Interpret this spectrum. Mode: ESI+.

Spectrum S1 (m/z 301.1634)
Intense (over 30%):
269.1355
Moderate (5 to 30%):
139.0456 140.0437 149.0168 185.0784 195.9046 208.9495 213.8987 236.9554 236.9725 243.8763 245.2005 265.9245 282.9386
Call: Mass differences fit CH4O to 269.1355. tR 10.2 min.

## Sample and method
Organism: Mus musculus
Mass spectrometer: 6545 Q-TOF LC/MS
This injection: treatment: sham; extract: chloroform-methanol-water (1:3:1); health: ARDS (acute respiratory distress syndrome); material: bronchoalveolar lavage fluid; latitude and longitude as deposited: 40.00 N, 83.02 W
Project: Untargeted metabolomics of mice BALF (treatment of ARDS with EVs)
